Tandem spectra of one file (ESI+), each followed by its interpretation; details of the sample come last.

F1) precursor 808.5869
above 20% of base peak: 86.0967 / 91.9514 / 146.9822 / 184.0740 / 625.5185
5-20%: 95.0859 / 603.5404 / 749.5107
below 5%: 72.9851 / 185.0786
Ion formula probably C44H84NNaO8P+. Class: Glycerophospholipids. Observed at 10.8 min. Energy setting: 27.5.

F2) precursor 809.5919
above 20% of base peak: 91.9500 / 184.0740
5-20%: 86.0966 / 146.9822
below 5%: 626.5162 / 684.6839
Ion formula probably C44H84NNaO8P+. What was isolated is the M+1 isotope of that ion. Observed at 10.8 min. Energy setting: 27.5.

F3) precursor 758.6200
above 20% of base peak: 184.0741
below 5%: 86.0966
Likely the lipid SM 38:2;O2 (C43H85N2O6P, [M+H]+). What was isolated is the M+1 isotope of that ion. The spectrum may be mixed. Observed at 10.9 min. Energy setting: 27.5.

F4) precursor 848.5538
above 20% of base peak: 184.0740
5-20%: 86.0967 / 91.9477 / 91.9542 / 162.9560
Likely the lipid PC 38:4 (C46H84NO8P, [M+K]+). This ion alone may not settle the call. Observed at 10.9 min. Energy setting: 27.5.

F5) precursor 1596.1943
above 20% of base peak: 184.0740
Ion formula probably C90H169N2O16P2+. Observed at 11.0 min. Energy setting: 27.5.

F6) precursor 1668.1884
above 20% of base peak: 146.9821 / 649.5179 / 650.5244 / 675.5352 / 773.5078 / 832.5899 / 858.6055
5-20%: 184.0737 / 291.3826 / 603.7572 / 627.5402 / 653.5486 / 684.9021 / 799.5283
Ion formula probably C96H169N2O16P2+. This ion alone may not settle the call. Some main peaks are unassigned, so the spectrum may be mixed. Observed at 11.0 min. Energy setting: 27.5.

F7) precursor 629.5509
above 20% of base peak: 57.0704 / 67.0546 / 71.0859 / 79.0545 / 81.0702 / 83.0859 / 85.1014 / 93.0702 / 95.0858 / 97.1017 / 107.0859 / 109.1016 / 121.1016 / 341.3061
Ion formula probably C41H73O4+. Observed at 11.0 min. Energy setting: 27.5.

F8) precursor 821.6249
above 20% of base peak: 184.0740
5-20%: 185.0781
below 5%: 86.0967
Likely the lipid PC O-40:6 (C48H86NO7P, [M+H]+). What was isolated is the M+1 isotope of that ion. The spectrum may be mixed. Observed at 11.0 min. Energy setting: 27.5.

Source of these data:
Organism or sample type: Mus musculus
MS platform: Thermo Q Exactive Orbitrap
Study design: Mice on different diets (control, high-fat diet, linoleic acid-enriched diet) were treated with dimethyl fumarate or vehicle in an EAE model of multiple sclerosis. Plasma lipidomics tests how diet changes the response to dimethyl fumarate.
Material: blood plasma
Medium: control diet
Treatment: vehicle
This injection: diet: ctrl; sample source: Plasma
Dataset: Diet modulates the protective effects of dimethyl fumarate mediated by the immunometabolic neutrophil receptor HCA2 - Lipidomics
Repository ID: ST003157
